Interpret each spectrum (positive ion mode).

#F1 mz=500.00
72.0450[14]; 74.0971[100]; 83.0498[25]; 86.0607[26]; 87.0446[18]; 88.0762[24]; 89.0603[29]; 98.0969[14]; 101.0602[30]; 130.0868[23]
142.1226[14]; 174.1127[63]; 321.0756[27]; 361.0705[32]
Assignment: Low-mass fragments fit 174.1127 C8H16NO3+, 142.1226 C8H16NO+, 130.0868 C6H12NO2+, 101.0602 C5H9O2+, 98.0969 C6H12N+, 89.0603 C4H9O2+, 88.0762 C4H10NO+, 87.0446 C4H7O2+, 86.0607 C4H8NO+, 83.0498 C5H7O+, 74.0971 C4H12N+, 72.0450 C3H6NO+. Often a marker: 89.0603 (polyethylene glycol unit); isomers are possible. No formula scored well. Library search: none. Retention time: 284 s.

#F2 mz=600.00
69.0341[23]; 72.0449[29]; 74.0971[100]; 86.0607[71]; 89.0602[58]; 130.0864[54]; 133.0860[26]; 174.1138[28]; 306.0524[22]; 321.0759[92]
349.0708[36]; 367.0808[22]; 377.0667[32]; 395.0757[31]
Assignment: Low-mass fragments fit 133.0860 C6H13O3+, 130.0864 C6H12NO2+, 89.0602 C4H9O2+, 86.0607 C4H8NO+, 74.0971 C4H12N+, 72.0449 C3H6NO+, 69.0341 C4H5O+. Often a marker: 133.0860 (polyethylene glycol unit), 89.0602 (polyethylene glycol unit); isomers are possible. No formula scored well. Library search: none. Retention time: 284 s.

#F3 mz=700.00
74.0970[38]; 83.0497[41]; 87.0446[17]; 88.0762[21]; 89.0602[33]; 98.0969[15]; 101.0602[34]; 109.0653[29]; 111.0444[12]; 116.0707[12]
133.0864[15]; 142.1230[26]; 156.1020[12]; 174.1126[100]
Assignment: Low-mass fragments fit 174.1126 C8H16NO3+, 156.1020 C8H14NO2+, 142.1230 C8H16NO+, 133.0864 C6H13O3+, 116.0707 C5H10NO2+, 111.0444 C6H7O2+, 109.0653 C7H9O+, 101.0602 C5H9O2+, 98.0969 C6H12N+, 89.0602 C4H9O2+, 88.0762 C4H10NO+, 87.0446 C4H7O2+, 83.0497 C5H7O+, 74.0970 C4H12N+. Often a marker: 89.0602 (polyethylene glycol unit); isomers are possible. No formula scored well. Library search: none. Retention time: 284 s.

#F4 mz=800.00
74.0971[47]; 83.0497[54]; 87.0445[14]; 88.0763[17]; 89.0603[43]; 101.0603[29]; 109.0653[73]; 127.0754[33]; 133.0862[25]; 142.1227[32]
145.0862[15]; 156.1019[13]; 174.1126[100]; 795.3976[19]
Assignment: Low-mass fragments fit 174.1126 C8H16NO3+, 156.1019 C8H14NO2+, 145.0862 C7H13O3+, 142.1227 C8H16NO+, 133.0862 C6H13O3+, 127.0754 C7H11O2+, 109.0653 C7H9O+, 101.0603 C5H9O2+, 89.0603 C4H9O2+, 88.0763 C4H10NO+, 87.0445 C4H7O2+, 83.0497 C5H7O+, 74.0971 C4H12N+. Often a marker: 133.0862 (polyethylene glycol unit), 89.0603 (polyethylene glycol unit); isomers are possible. No formula scored well. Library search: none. Retention time: 285 s.

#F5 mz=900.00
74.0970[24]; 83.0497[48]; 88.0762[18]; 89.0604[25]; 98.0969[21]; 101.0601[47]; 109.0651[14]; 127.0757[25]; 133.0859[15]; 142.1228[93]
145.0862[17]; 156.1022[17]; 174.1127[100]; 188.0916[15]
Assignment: Low-mass fragments fit 174.1127 C8H16NO3+, 156.1022 C8H14NO2+, 145.0862 C7H13O3+, 142.1228 C8H16NO+, 133.0859 C6H13O3+, 127.0757 C7H11O2+, 109.0651 C7H9O+, 101.0601 C5H9O2+, 98.0969 C6H12N+, 89.0604 C4H9O2+, 88.0762 C4H10NO+, 83.0497 C5H7O+, 74.0970 C4H12N+. Often a marker: 133.0859 (polyethylene glycol unit), 89.0604 (polyethylene glycol unit); isomers are possible. No formula scored well. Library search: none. Retention time: 285 s.

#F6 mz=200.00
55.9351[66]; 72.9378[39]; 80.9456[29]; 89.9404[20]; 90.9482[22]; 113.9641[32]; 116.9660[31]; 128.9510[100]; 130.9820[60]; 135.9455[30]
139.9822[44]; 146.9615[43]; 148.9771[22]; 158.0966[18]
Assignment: Likely inorganic or metal-containing ion. Retention time: 286 s.

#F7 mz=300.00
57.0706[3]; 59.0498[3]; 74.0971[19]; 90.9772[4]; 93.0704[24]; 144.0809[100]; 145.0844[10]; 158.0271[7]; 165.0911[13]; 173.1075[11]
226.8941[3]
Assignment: Low-mass fragments fit 93.0704 C7H9+, 74.0971 C4H12N+. No formula scored well. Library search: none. Retention time: 286 s.

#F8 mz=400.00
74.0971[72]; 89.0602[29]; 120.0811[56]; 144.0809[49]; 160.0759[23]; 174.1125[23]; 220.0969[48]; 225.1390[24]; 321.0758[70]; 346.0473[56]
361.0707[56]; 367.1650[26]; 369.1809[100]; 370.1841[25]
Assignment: Likely iron adduct ion: FeC15H17O7Cl+. This scan alone may not settle the call. Retention time: 286 s.

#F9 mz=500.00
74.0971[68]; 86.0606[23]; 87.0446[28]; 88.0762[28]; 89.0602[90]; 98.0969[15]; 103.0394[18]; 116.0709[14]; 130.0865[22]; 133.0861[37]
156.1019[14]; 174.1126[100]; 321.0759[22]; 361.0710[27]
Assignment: Low-mass fragments fit 174.1126 C8H16NO3+, 156.1019 C8H14NO2+, 133.0861 C6H13O3+, 130.0865 C6H12NO2+, 116.0709 C5H10NO2+, 103.0394 C4H7O3+, 98.0969 C6H12N+, 89.0602 C4H9O2+, 88.0762 C4H10NO+, 87.0446 C4H7O2+, 86.0606 C4H8NO+, 74.0971 C4H12N+. Often a marker: 133.0861 (polyethylene glycol unit), 89.0602 (polyethylene glycol unit); isomers are possible. No formula scored well. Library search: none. Retention time: 286 s.

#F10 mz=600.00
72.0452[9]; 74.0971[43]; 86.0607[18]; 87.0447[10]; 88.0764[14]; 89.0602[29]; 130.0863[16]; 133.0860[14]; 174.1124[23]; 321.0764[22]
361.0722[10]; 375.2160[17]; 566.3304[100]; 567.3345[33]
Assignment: Low-mass fragments fit 174.1124 C8H16NO3+, 133.0860 C6H13O3+, 130.0863 C6H12NO2+, 89.0602 C4H9O2+, 88.0764 C4H10NO+, 87.0447 C4H7O2+, 86.0607 C4H8NO+, 74.0971 C4H12N+. Often a marker: 89.0602 (polyethylene glycol unit); isomers are possible. No formula scored well. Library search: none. Retention time: 287 s.

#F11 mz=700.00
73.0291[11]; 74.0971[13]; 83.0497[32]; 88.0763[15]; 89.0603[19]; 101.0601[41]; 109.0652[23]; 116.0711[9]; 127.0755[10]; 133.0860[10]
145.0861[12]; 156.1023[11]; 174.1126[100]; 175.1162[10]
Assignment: Low-mass fragments fit 174.1126 C8H16NO3+, 156.1023 C8H14NO2+, 145.0861 C7H13O3+, 133.0860 C6H13O3+, 127.0755 C7H11O2+, 116.0711 C5H10NO2+, 109.0652 C7H9O+, 101.0601 C5H9O2+, 89.0603 C4H9O2+, 88.0763 C4H10NO+, 83.0497 C5H7O+, 74.0971 C4H12N+. Often a marker: 89.0603 (polyethylene glycol unit); isomers are possible. No formula scored well. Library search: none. Retention time: 287 s.

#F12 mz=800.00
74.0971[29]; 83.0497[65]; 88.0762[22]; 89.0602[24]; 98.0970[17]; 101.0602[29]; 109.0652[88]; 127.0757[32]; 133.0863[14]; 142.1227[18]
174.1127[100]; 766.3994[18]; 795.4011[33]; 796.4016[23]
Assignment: Low-mass fragments fit 174.1127 C8H16NO3+, 142.1227 C8H16NO+, 133.0863 C6H13O3+, 127.0757 C7H11O2+, 109.0652 C7H9O+, 101.0602 C5H9O2+, 98.0970 C6H12N+, 89.0602 C4H9O2+, 88.0762 C4H10NO+, 83.0497 C5H7O+, 74.0971 C4H12N+. Often a marker: 89.0602 (polyethylene glycol unit); isomers are possible. No formula scored well. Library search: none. Retention time: 287 s.

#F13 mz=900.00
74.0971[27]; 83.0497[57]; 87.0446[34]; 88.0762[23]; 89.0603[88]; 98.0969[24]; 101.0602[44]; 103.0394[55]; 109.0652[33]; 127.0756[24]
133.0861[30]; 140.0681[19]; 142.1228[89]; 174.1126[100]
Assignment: Low-mass fragments fit 174.1126 C8H16NO3+, 142.1228 C8H16NO+, 133.0861 C6H13O3+, 127.0756 C7H11O2+, 109.0652 C7H9O+, 103.0394 C4H7O3+, 101.0602 C5H9O2+, 98.0969 C6H12N+, 89.0603 C4H9O2+, 88.0762 C4H10NO+, 87.0446 C4H7O2+, 83.0497 C5H7O+, 74.0971 C4H12N+. Often a marker: 133.0861 (polyethylene glycol unit), 89.0603 (polyethylene glycol unit); isomers are possible. No formula scored well. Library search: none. Retention time: 287 s.

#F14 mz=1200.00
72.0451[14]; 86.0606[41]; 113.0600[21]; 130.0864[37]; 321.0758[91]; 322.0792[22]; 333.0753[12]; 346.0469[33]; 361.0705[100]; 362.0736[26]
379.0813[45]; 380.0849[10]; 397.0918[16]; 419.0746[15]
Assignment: Low-mass fragments fit 130.0864 C6H12NO2+, 113.0600 C6H9O2+, 86.0606 C4H8NO+, 72.0451 C3H6NO+. No formula scored well. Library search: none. Retention time: 287 s.

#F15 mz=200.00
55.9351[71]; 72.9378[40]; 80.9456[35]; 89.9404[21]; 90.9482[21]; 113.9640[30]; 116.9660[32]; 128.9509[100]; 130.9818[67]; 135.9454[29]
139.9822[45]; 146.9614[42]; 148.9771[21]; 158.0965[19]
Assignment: Likely inorganic or metal-containing ion. Retention time: 288 s.

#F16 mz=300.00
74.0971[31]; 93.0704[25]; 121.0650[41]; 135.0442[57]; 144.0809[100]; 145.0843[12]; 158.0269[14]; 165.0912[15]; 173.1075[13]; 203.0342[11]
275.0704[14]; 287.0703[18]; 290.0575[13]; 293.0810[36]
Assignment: Low-mass fragments fit 93.0704 C7H9+, 74.0971 C4H12N+. No formula scored well. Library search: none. Retention time: 288 s.

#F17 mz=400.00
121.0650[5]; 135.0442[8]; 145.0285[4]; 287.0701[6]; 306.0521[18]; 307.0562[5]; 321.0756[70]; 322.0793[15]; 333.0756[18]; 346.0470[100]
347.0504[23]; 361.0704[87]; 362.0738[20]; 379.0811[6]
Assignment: Likely iron adduct ion: FeC15H17O7Cl+. Retention time: 288 s.

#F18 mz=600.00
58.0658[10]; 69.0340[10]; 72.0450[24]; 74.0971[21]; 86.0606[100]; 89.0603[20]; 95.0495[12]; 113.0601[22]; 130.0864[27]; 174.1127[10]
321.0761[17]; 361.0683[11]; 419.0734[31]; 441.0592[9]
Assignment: Low-mass fragments fit 174.1127 C8H16NO3+, 130.0864 C6H12NO2+, 113.0601 C6H9O2+, 95.0495 C6H7O+, 89.0603 C4H9O2+, 86.0606 C4H8NO+, 74.0971 C4H12N+, 72.0450 C3H6NO+, 69.0340 C4H5O+, 58.0658 C3H8N+. Often a marker: 89.0603 (polyethylene glycol unit); isomers are possible. No formula scored well. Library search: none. Retention time: 289 s.

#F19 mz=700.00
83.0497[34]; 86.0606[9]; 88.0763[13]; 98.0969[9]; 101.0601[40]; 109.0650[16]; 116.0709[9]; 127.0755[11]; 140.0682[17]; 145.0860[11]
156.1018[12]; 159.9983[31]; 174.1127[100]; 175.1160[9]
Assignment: Low-mass fragments fit 174.1127 C8H16NO3+, 156.1018 C8H14NO2+, 145.0860 C7H13O3+, 127.0755 C7H11O2+, 116.0709 C5H10NO2+, 109.0650 C7H9O+, 101.0601 C5H9O2+, 98.0969 C6H12N+, 88.0763 C4H10NO+, 86.0606 C4H8NO+, 83.0497 C5H7O+. No formula scored well. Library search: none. Retention time: 289 s.

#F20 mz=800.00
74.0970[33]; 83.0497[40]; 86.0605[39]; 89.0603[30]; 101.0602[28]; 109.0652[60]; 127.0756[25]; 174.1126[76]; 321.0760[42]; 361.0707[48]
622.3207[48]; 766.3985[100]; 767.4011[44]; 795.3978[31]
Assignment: Low-mass fragments fit 174.1126 C8H16NO3+, 127.0756 C7H11O2+, 109.0652 C7H9O+, 101.0602 C5H9O2+, 89.0603 C4H9O2+, 86.0605 C4H8NO+, 83.0497 C5H7O+, 74.0970 C4H12N+. Often a marker: 89.0603 (polyethylene glycol unit); isomers are possible. No formula scored well. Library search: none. Retention time: 289 s.

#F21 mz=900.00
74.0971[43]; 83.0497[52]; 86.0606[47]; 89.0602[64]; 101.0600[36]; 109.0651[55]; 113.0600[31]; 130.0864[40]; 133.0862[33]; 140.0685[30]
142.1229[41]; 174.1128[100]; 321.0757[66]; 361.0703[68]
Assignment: Low-mass fragments fit 174.1128 C8H16NO3+, 142.1229 C8H16NO+, 133.0862 C6H13O3+, 130.0864 C6H12NO2+, 113.0600 C6H9O2+, 109.0651 C7H9O+, 101.0600 C5H9O2+, 89.0602 C4H9O2+, 86.0606 C4H8NO+, 83.0497 C5H7O+, 74.0971 C4H12N+. Often a marker: 133.0862 (polyethylene glycol unit), 89.0602 (polyethylene glycol unit); isomers are possible. No formula scored well. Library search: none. Retention time: 289 s.

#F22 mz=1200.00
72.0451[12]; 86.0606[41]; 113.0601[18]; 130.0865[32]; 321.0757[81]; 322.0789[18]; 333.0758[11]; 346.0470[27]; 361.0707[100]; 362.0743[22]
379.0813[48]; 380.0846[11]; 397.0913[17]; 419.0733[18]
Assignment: Low-mass fragments fit 130.0865 C6H12NO2+, 113.0601 C6H9O2+, 86.0606 C4H8NO+, 72.0451 C3H6NO+. No formula scored well. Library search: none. Retention time: 289 s.

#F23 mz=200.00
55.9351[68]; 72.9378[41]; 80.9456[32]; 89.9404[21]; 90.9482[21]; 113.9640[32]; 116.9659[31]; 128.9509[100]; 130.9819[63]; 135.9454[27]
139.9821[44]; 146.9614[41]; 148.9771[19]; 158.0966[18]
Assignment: Likely inorganic or metal-containing ion. Retention time: 290 s.

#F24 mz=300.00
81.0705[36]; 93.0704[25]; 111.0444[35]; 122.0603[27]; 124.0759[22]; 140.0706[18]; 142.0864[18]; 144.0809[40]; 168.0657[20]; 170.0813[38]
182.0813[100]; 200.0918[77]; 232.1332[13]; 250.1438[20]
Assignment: Low-mass fragments fit 93.0704 C7H9+, 81.0705 C6H9+. No formula scored well. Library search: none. Retention time: 290 s.

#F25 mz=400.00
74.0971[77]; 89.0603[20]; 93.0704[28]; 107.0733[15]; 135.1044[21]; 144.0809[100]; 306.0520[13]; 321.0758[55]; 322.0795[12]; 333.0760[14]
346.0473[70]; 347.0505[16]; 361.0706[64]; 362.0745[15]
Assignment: Likely iron adduct ion: FeC15H17O7Cl+. This scan alone may not settle the call. Retention time: 290 s.

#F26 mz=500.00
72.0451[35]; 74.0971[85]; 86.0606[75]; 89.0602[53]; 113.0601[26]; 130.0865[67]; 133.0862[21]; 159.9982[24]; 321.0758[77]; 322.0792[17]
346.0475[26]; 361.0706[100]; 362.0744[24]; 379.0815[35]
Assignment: Low-mass fragments fit 133.0862 C6H13O3+, 130.0865 C6H12NO2+, 113.0601 C6H9O2+, 89.0602 C4H9O2+, 86.0606 C4H8NO+, 74.0971 C4H12N+, 72.0451 C3H6NO+. Often a marker: 133.0862 (polyethylene glycol unit), 89.0602 (polyethylene glycol unit); isomers are possible. No formula scored well. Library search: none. Retention time: 291 s.

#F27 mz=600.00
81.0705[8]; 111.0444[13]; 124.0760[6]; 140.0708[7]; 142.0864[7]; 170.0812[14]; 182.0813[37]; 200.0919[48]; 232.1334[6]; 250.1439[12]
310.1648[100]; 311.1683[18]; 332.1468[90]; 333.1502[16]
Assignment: Low-mass fragments fit 170.0812 C8H12NO3+, 142.0864 C7H12NO2+, 140.0708 C7H10NO2+, 124.0760 C7H10NO+, 111.0444 C6H7O2+, 81.0705 C6H9+. No formula scored well. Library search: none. Retention time: 291 s.

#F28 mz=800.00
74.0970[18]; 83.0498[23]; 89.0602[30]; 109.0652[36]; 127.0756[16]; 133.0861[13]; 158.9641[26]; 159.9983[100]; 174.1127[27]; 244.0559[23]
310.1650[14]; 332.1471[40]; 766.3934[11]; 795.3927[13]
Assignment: Low-mass fragments fit 174.1127 C8H16NO3+, 133.0861 C6H13O3+, 127.0756 C7H11O2+, 109.0652 C7H9O+, 89.0602 C4H9O2+, 83.0498 C5H7O+, 74.0970 C4H12N+. Often a marker: 89.0602 (polyethylene glycol unit); isomers are possible. No formula scored well. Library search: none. Retention time: 291 s.

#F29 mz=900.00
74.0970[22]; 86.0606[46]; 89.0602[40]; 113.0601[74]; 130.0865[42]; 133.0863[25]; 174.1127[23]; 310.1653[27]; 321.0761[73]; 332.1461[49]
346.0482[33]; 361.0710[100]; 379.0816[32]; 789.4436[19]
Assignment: Low-mass fragments fit 174.1127 C8H16NO3+, 133.0863 C6H13O3+, 130.0865 C6H12NO2+, 113.0601 C6H9O2+, 89.0602 C4H9O2+, 86.0606 C4H8NO+, 74.0970 C4H12N+. Often a marker: 133.0863 (polyethylene glycol unit), 89.0602 (polyethylene glycol unit); isomers are possible. No formula scored well. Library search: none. Retention time: 291 s.

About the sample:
Acquired on: Q Exactive HF
Preparation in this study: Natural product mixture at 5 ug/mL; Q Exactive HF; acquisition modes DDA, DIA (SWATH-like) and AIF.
Run type: standard
Method: data-independent acquisition (DIA/SWATH), Q Exactive HF
Dose: 5 ug/mL
Material: mixture of natural product standards
Title: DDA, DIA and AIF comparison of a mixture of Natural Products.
